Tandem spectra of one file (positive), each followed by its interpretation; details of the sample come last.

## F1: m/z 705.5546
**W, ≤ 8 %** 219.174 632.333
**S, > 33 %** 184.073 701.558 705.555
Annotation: Best ion formula, uncertain: C38H78N2O7P+. RT 5.3 min.

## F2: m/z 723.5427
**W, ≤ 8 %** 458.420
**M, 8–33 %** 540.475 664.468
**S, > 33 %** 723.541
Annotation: Tentatively the lipid SM 34:2;O2 (C39H77N2O6P, [M+Na]+). RT 5.3 min.
Assigned peaks: 723.541: precursor; 664.468: C36H68NNaO6P+ loss of C3H9N

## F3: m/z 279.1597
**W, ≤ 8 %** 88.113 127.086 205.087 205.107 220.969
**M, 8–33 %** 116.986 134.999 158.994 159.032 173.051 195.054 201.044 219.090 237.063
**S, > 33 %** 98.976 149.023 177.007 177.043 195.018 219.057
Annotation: Likely formula C16H22O4 ([M+H]+, ion C16H23O4+). Much of the strong signal is not assigned to this ion. RT 5.4 min.

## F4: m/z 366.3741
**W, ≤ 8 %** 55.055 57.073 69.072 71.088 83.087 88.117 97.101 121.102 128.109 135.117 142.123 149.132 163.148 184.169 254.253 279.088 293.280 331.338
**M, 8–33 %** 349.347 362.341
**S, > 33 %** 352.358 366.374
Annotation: Tentatively the lipid FA 24:1 amide (C24H47NO, [M+H]+). RT 5.4 min.
Assigned peaks: 366.374: precursor; 352.358: C23H46NO+ loss of CH2; 349.347: C24H45O+ loss of NH3; 331.338: C24H43+ loss of H2O + NH3; 184.169: C11H22NO+; 163.148: C12H19+; 149.132: C11H17+; 142.123: C8H16NO+; 135.117: C10H15+; 128.109: C7H14NO+; 121.102: C9H13+; 97.101: C7H13+; 83.087: C6H11+; 69.072: C5H9+; 55.055: C4H7+

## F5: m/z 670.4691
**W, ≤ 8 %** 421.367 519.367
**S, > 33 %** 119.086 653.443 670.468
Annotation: Likely formula C40H60O7 ([M+NH4]+, ion C40H64NO7+). RT 5.4 min.
Assigned peaks: 670.468: precursor; 653.443: C40H61O7+ loss of NH3; 119.086: C9H11+
Ranked candidates for C40H60O7 [M+NH4]+: 30% CCCCCCCCCCCCCCCCCC(=O)OCC(O)C1OC(c2ccc(C)cc2)OC2COC(c3ccc(C)cc3)OC21; 3% CCCCCCCCCCCCCCCCCC(=O)OCC(O)C1OC(c2ccc(C)c(C)c2)OC2COC(c3ccccc3)OC21 (in silico); 3% CCCCCCCCCCCCCCCC(=O)OCC(O)C1OC(c2ccc(CC)cc2)OC2COC(c3ccc(CC)cc3)OC21 (in silico); 64% not listed

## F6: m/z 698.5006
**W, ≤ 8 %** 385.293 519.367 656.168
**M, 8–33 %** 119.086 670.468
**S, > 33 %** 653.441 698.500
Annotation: Losses from the precursor: C2H4 to 670.468, C2H7N to 653.441. Tentative formulas, best first: C42H68NO7+ (89% of fragment height). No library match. RT 5.4 min.

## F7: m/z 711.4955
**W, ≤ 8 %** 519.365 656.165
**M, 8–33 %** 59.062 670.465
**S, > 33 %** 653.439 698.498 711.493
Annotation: Best ion formula, uncertain: C42H67N2O7+. Another ion of the same compound would help confirm this. RT 5.4 min.

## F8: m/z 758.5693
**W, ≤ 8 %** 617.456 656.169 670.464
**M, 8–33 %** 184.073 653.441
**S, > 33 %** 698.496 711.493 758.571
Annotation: Best ion formula, uncertain: C42H81NO8P+. RT 5.4 min.

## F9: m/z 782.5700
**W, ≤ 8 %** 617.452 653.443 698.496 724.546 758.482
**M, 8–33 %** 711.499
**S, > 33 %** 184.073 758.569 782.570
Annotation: Ion formula C44H81NO8P+; adduct and structure open. RT 5.4 min.

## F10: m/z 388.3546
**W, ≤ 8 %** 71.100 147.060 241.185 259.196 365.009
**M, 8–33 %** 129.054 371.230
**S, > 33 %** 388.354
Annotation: Ion formula C24H47NNaO+; adduct and structure open. Another ion of the same compound would help confirm this. RT 5.5 min.

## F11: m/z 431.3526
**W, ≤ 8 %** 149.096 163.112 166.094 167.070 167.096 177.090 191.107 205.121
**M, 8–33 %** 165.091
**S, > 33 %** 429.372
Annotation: Best ion formula, uncertain: C28H47O3+. This scan alone may not settle the call. RT 5.5 min.

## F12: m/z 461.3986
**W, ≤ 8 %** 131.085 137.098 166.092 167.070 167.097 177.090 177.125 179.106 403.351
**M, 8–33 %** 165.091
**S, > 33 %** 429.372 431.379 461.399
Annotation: Ion formula C30H53O3+; adduct and structure open. This scan alone may not settle the call. Much of the strong signal is not assigned to this ion. RT 5.5 min.

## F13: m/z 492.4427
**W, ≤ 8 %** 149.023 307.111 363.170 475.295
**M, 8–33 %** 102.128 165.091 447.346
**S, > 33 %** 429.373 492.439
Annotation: Tentative formulas, best first: C31H58NO3+ (44% of fragment height). Assuming C31H58NO3+: main product ions: 429.373 C29H49O2+, 165.091 C10H13O2+, 102.128 C6H16N+. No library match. RT 5.5 min.

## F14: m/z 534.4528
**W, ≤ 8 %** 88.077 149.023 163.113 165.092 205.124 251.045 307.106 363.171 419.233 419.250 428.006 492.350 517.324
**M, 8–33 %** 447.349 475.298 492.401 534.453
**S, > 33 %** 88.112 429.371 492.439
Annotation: Best ion formula, uncertain: C33H60NO4+. RT 5.5 min.
Assigned peaks: 534.453: precursor; 492.439: C31H58NO3+ loss of C2H2O; 447.349: C28H47O4+ loss of C5H13N; 429.371: C29H49O2+; 165.092: C10H13O2+; 149.023: C8H5O3+; 88.112: C5H14N+; 88.077: C4H10NO+
Ranked candidates for C33H56O4 [M+NH4]+: 9% CCCC(=O)OC1Cc2c(C)c(O)c(C)c(C)c2OC1(C)CCCC(C)CCCC(C)CCCC(C)C; 4% Cc1c(C)c2c(c(C)c1O)CC(OC(=O)C(C)C)C(C)(CCCC(C)CCCC(C)CCCC(C)C)O2; 87% not listed

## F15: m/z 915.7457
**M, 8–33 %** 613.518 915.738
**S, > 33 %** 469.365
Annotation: Best ion formula, uncertain: C58H100NaO6+. RT 5.5 min.

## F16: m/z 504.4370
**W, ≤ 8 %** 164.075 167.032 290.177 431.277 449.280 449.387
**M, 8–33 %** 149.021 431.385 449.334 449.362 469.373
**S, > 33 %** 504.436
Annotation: Best ion formula, uncertain: C30H59NNaO3+. This scan alone may not settle the call. RT 5.6 min.

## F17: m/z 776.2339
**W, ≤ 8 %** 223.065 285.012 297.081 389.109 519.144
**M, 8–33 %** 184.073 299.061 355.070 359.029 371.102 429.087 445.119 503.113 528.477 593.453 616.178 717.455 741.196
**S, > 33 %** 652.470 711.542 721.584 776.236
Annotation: Likely siloxane background ion. This scan alone may not settle the call. RT 5.6 min.

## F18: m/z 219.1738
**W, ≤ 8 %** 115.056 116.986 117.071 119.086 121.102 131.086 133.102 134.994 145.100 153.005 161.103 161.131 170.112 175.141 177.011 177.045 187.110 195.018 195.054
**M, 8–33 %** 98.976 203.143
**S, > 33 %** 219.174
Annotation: Ion formula C15H23O+; adduct and structure open. RT 5.7 min.

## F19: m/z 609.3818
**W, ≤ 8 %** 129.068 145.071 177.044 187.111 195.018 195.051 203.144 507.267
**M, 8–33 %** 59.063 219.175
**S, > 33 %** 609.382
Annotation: Best ion formula, uncertain: C36H54N2O4P+. Another ion of the same compound would help confirm this. RT 5.7 min.
Assigned peaks: 609.382: precursor; 507.267: C31H40O4P+; 219.175: C15H23O+; 203.144: C14H19O+; 187.111: C13H15O+

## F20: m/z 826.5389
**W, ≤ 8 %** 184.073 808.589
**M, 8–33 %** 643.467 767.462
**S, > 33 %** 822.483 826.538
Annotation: Ion formula C46H78NNaO8P+; adduct and structure open. RT 5.7 min.

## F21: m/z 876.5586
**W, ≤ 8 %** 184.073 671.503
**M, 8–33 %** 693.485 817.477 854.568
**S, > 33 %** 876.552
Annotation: Best ion formula, uncertain: C50H80NNaO8P+. Likely class: Glycerophospholipids. This scan alone may not settle the call. RT 5.8 min.
Assigned peaks: 876.552: precursor; 817.477: C47H71NaO8P+ loss of C3H9N

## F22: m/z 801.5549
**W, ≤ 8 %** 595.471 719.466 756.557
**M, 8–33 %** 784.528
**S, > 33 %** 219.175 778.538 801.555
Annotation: Tentatively Irganox 3114, CC(C)(C)c1cc(Cn2c(=O)n(Cc3cc(C(C)(C)C)c(O)c(C(C)(C)C)c3)c(=O)n(Cc3cc(C(C)(C)C)c(O)c(C(C)(C)C)c3)c2=O)cc(C(C)(C)C)c1O or a related isomer (C48H69N3O6, [M+NH4]+). Likely class: Benzene and substituted derivatives. RT 5.8 min.
Assigned peaks: 801.555: precursor; 784.528: C48H70N3O6+ loss of NH3; 219.175: C15H23O+
Ranked candidates for C48H69N3O6 [M+NH4]+: 49% Irganox 3114, CC(C)(C)c1cc(Cn2c(=O)n(Cc3cc(C(C)(C)C)c(O)c(C(C)(C)C)c3)c(=O)n(Cc3cc(C(C)(C)C)c(O)c(C(C)(C)C)c3)c2=O)cc(C(C)(C)C)c1O; 51% not listed

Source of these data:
Sample origin: Mus musculus
Run details: time: 10 months; material: plasma; treatment: maternal Mediterranean high-fat diet, no BPA
Dataset: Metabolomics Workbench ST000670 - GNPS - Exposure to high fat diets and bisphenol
